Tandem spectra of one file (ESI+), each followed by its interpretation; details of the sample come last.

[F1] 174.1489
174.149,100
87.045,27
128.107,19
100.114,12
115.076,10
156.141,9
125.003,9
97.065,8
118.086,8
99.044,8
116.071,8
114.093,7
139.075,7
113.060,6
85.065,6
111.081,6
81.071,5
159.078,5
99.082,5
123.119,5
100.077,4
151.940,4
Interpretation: C9H20NO2+; most likely C9H19NO2 as [M+H]+. No structure assigned. It comes off at 40 s.

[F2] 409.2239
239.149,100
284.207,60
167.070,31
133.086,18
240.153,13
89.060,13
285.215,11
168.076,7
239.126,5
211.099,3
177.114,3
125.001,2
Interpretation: Small ions: 89.060 C4H9O2+. No confident formula. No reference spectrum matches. It comes off at 41 s.

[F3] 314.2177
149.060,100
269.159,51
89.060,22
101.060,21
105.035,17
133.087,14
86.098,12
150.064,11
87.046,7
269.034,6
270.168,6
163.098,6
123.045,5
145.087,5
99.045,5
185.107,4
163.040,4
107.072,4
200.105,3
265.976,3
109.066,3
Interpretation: Tentative composition C13H32NO7+. It comes off at 41 s.
Peak formulas, by exact mass: 89.060 C4H9O2+ | 101.060 C5H9O2+ | 123.045 C7H7O2+ (loss of C6H25NO5) | 145.087 C7H13O3+ (loss of C6H19NO4) | 149.060 C9H9O2+ (loss of C4H23NO5) | 269.159 C11H25O7+ (loss of C2H7N)

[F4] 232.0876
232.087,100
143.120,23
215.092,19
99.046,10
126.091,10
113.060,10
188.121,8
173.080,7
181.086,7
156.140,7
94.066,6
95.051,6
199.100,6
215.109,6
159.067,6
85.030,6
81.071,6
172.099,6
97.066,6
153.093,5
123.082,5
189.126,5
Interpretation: No confident formula. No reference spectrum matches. It comes off at 41 s.

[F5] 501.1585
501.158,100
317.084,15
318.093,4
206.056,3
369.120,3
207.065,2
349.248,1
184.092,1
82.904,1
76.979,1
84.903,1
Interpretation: Tentatively COc1cc(OC)c(OC2OC(COC3OCC(O)(CO)C3O)C(O)C(O)C2O)c(OC)c1 or a related isomer (C20H30O13, [M+Na]+). It comes off at 42 s.
Peak formulas, by exact mass: 207.065 C11H11O4+ | 317.084 C11H18NaO9+ (loss of C9H12O4) | 501.158 precursor

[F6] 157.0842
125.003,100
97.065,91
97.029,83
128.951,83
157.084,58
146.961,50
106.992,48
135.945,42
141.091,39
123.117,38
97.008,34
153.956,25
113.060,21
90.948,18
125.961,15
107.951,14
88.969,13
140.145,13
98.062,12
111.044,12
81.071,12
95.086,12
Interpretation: Tentative composition C6H14NaO3+. The call may need more than this one scan. Some main peaks are unassigned, so the spectrum may be mixed. It comes off at 42 s.

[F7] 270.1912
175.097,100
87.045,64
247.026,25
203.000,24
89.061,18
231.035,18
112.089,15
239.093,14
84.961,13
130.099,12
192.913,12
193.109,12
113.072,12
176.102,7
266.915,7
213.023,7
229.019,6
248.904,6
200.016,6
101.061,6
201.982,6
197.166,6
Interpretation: C11H28NO6+; most likely C11H24O6 as [M+NH4]+. No structure assigned. A better scan would help confirm this. It comes off at 42 s.
Peak formulas, by exact mass: 87.045 C4H7O2+ (loss of C7H21NO4) | 101.061 C5H9O2+ (loss of C6H19NO4) | 175.097 C8H15O4+ (loss of C3H13NO2)

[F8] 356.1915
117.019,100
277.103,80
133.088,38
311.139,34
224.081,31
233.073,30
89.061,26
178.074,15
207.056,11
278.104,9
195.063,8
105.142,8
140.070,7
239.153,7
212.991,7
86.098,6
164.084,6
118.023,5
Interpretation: Tentative composition C14H30NO9+. A better scan would help confirm this. It comes off at 43 s.

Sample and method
Listed for the study as a whole: Homo sapiens, environmental samples
Instrument: Orbitrap (Q-Exactive)
Study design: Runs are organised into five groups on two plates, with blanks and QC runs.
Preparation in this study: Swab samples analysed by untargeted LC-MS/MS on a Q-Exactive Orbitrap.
Material: swab
Repository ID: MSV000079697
